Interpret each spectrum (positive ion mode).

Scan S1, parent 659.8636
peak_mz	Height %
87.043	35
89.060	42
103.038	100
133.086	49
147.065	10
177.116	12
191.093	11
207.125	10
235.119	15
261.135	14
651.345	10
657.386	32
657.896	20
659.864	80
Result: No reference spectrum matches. No confident formula. Fragments with one fitting formula: 103.038 C4H7O3+, 89.060 C4H9O2+, 87.043 C4H7O2+. tR 222 s.

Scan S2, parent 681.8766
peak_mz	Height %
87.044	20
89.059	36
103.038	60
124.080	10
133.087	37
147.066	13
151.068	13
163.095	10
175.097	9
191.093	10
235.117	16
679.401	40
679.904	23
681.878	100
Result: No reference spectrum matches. No confident formula. Fragments with one fitting formula: 103.038 C4H7O3+, 89.059 C4H9O2+, 87.044 C4H7O2+. tR 222 s.

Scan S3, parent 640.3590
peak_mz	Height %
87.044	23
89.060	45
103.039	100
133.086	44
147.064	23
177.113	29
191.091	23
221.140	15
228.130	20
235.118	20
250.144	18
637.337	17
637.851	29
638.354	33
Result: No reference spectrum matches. No confident formula. Fragments with one fitting formula: 103.039 C4H7O3+, 89.060 C4H9O2+, 87.044 C4H7O2+. tR 221 s.

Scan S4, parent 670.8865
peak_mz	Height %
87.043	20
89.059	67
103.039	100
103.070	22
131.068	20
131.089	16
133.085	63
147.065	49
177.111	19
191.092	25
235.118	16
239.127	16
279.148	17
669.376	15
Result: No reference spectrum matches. No confident formula. Fragments with one fitting formula: 103.039 C4H7O3+, 89.059 C4H9O2+, 87.043 C4H7O2+. tR 224 s.

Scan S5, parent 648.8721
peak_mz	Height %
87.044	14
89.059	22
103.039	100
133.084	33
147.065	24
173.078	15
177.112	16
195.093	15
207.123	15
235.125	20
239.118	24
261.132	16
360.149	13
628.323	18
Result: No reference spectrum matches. No confident formula. Fragments with one fitting formula: 103.039 C4H7O3+, 89.059 C4H9O2+, 87.044 C4H7O2+. tR 222 s.

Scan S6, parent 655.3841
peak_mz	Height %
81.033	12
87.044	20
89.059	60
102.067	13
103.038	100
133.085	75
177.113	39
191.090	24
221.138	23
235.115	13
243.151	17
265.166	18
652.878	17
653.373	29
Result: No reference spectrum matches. No confident formula. Fragments with one fitting formula: 103.038 C4H7O3+, 89.059 C4H9O2+, 87.044 C4H7O2+. tR 221 s.

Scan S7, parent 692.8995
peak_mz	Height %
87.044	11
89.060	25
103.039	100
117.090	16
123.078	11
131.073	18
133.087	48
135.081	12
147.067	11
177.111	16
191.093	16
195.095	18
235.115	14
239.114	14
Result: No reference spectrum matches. No confident formula. Fragments with one fitting formula: 135.081 C9H11O+, 103.039 C4H7O3+, 89.060 C4H9O2+, 87.044 C4H7O2+. tR 224 s.

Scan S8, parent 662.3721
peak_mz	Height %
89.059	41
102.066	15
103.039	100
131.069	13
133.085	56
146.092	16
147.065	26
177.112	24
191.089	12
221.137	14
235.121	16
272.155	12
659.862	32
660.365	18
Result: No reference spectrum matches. No confident formula. Fragments with one fitting formula: 103.039 C4H7O3+, 89.059 C4H9O2+. tR 223 s.

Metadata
Sample origin: Homo sapiens
Acquired on: maXis
Preparation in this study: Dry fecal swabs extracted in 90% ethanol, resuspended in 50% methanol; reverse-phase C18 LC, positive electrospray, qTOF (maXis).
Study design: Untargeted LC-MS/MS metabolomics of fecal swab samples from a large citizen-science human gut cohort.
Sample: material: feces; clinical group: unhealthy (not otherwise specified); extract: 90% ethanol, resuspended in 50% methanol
Title: AmericanGut3K dataset
Accession: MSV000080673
